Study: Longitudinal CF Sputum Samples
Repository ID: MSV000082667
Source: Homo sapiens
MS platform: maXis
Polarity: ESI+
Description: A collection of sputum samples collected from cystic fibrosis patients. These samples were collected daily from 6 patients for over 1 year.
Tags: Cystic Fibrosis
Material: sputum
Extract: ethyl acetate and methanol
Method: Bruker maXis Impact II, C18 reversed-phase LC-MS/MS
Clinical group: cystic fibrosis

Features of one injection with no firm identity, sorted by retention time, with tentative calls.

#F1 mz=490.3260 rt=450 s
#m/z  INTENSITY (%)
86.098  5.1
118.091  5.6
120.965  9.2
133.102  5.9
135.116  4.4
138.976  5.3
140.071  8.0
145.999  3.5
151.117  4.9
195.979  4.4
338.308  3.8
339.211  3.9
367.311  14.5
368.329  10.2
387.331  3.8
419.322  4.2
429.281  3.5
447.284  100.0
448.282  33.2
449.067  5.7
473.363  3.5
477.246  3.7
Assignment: Losses from the precursor: C3H6 to 448.282. A weak lead: LPE O-18:0, C23H50NO6P, [M+Na]+.

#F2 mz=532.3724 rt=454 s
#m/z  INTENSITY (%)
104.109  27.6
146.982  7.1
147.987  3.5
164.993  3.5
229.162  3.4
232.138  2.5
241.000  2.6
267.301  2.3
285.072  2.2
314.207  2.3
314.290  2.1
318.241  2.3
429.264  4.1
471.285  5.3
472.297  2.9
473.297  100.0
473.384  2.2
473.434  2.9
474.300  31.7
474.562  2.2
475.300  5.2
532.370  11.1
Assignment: Probably LPC O-18:0, C26H56NO6P, as [M+Na]+.

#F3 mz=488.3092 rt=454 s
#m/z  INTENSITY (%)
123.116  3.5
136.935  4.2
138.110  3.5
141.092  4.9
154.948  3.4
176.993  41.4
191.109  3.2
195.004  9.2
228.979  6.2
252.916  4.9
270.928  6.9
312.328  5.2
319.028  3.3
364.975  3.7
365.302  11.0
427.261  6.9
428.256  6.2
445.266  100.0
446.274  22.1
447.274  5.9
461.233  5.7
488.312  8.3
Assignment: A weak lead: LPE O-18:1, C23H48NO6P, [M+Na]+.

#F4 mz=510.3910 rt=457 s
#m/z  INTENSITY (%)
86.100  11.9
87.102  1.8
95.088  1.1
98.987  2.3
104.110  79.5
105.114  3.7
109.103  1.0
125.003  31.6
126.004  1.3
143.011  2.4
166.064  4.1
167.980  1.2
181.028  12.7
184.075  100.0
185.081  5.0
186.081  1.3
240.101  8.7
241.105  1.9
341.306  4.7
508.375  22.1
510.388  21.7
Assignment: Probably LPC O-18:0, C26H56NO6P, as [M+H]+.

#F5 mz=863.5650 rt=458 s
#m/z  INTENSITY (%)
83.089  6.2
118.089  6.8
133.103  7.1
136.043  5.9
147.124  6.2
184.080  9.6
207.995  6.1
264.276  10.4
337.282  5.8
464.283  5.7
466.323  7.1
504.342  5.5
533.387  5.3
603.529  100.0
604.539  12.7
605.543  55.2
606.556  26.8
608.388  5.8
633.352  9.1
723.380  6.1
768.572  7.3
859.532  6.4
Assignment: Peaks explained: 533.387 C32H53O6+, 133.103 C10H13+. Probably PI 36:2, C45H83O13P, as [M+H]+.

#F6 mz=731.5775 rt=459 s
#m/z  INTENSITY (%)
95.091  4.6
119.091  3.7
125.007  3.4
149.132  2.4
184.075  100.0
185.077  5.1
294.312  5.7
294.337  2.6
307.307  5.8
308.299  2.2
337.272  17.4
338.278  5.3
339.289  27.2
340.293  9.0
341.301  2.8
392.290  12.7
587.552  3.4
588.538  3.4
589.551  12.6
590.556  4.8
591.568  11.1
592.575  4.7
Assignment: The ion is C41H81NO7P+. Likely class: Glycerophospholipids. The selected precursor is its M+1 isotope peak.

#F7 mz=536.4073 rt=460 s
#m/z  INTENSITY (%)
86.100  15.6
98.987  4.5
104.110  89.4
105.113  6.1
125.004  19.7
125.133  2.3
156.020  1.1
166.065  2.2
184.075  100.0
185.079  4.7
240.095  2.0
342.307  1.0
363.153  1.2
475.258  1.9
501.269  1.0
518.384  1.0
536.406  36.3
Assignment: Best ion formula, uncertain: C28H59NO6P+. This scan alone may not settle the call.

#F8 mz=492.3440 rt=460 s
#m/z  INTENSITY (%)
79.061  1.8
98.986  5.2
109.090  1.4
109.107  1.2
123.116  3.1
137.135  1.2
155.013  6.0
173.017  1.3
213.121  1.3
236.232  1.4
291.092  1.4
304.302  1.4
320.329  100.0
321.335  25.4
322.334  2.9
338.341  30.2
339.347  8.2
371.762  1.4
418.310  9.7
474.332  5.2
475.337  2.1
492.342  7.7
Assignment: Probably LPE O-20:2, C25H50NO6P, as [M+H]+.

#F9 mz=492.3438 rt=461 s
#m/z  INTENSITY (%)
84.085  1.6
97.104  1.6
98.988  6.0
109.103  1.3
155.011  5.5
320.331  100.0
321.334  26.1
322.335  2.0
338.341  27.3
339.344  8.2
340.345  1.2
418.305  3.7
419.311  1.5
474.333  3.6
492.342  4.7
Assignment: Probably LPE O-20:2, C25H50NO6P, as [M+H]+.

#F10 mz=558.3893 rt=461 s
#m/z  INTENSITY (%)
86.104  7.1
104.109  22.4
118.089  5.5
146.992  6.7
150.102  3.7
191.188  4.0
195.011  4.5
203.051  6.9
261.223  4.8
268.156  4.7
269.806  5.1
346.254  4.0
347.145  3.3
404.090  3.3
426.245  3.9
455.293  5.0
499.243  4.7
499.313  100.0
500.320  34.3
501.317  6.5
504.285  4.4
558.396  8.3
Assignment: Main product ions: 499.313 C25H49NaO6P+, 261.223 C18H29O+. C28H58NNaO6P+; most likely C28H58NO6P as [M+Na]+. No structure assigned.

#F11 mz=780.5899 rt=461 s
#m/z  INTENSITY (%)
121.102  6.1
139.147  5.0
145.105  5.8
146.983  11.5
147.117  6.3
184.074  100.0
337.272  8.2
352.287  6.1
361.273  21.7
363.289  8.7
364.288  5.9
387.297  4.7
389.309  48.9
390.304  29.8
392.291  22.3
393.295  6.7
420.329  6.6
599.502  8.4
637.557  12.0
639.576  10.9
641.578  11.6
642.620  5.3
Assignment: Losses from the precursor: C2H8NO4P to 639.576. Best ion formula, uncertain: C45H83NO7P+. Likely class: Glycerophospholipids.

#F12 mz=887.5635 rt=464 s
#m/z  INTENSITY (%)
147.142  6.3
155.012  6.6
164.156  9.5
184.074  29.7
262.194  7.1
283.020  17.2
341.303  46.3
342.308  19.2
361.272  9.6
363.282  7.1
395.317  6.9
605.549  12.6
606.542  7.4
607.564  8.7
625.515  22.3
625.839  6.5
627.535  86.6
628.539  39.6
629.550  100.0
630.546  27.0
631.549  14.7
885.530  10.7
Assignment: A weak lead: PI 36:1, C45H85O13P, [M+Na]+. Another ion of the same compound would help confirm this.

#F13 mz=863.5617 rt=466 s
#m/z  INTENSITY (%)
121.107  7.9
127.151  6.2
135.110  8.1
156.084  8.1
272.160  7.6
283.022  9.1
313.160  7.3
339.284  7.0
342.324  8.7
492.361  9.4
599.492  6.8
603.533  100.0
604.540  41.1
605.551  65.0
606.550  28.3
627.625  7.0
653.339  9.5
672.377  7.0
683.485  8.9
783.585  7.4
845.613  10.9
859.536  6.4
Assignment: Fragment formulas: 605.551 C39H73O4+, 603.533 C39H71O4+, 599.492 C35H67O7+, 313.160 C23H21O+. C45H84O13P+; most likely C45H83O13P as [M+H]+. No structure assigned.

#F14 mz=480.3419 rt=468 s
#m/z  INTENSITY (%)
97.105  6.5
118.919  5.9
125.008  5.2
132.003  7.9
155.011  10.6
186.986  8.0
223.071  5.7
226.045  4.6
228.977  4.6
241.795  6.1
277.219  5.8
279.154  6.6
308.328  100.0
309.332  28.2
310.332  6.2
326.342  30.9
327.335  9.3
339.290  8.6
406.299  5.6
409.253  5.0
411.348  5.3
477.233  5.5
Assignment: The ion is C24H51NO6P+. This scan alone may not settle the call.

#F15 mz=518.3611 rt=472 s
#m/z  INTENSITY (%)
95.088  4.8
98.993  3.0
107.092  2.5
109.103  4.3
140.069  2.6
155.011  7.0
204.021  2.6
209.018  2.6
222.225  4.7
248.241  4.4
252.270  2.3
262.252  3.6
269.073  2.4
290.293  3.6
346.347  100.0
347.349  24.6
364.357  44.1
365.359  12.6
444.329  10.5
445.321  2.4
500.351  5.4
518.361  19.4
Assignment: A weak lead: LPE O-22:3, C27H52NO6P, [M+H]+. This scan alone may not settle the call.

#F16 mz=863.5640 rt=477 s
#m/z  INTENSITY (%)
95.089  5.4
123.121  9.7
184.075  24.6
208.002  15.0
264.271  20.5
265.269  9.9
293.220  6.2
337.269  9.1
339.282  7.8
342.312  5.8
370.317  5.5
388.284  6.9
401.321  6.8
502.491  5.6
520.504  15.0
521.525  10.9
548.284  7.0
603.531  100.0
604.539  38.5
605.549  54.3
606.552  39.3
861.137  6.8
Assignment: C45H84O13P+; most likely C45H83O13P as [M+H]+. No structure assigned. Likely class: Glycerophospholipids.

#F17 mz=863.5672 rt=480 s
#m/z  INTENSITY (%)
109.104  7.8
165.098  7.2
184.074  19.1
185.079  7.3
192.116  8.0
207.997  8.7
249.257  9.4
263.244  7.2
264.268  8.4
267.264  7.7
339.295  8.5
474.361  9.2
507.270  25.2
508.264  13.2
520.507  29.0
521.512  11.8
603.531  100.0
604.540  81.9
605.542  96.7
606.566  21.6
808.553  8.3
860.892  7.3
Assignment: Best ion formula, uncertain: C45H84O13P+.

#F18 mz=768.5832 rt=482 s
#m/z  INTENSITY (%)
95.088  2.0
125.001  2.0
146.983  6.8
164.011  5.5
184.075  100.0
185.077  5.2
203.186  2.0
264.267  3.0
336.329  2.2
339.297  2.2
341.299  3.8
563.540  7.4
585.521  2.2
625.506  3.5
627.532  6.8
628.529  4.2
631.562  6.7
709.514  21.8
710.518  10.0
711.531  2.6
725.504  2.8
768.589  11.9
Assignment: Losses from the precursor: C3H9N to 709.514. No formula scored well. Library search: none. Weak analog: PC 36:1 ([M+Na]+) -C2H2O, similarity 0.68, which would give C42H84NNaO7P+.

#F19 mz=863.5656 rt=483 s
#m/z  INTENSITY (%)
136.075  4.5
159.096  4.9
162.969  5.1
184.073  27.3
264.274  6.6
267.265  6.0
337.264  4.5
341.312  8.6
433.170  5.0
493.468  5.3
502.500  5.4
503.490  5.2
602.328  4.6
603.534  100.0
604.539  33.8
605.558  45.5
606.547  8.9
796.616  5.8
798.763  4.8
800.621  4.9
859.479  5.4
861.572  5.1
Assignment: C45H84O13P+; most likely C45H83O13P as [M+H]+. No structure assigned.

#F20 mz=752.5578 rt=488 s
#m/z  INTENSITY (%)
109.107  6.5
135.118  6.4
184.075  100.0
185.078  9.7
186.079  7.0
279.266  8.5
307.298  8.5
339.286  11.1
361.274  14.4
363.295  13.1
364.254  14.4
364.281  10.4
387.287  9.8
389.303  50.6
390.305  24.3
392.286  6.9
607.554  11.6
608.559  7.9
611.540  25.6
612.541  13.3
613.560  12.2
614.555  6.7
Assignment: Losses from the precursor: C2H8NO4P to 611.540. Main product ions: 613.560 C41H73O3+, 611.540 C41H71O3+, 389.303 C25H41O3+, 387.287 C25H39O3+, 361.274 C23H37O3+, 307.298 C21H39O+. Best ion formula, uncertain: C43H79NO7P+.

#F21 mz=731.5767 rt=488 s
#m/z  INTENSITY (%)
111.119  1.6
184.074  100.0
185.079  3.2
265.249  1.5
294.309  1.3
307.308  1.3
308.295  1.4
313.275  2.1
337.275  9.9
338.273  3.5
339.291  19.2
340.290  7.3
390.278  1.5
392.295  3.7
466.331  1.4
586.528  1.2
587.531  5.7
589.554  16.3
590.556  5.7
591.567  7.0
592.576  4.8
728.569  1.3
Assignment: Best ion formula, uncertain: C41H81NO7P+. The selected precursor is its M+1 isotope peak.

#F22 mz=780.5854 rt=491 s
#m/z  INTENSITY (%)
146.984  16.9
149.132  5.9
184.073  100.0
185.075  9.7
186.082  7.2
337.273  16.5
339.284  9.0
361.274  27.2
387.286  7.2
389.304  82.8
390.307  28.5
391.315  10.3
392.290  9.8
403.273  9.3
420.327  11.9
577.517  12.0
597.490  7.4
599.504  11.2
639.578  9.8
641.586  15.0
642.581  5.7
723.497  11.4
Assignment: Best ion formula, uncertain: C45H83NO7P+.
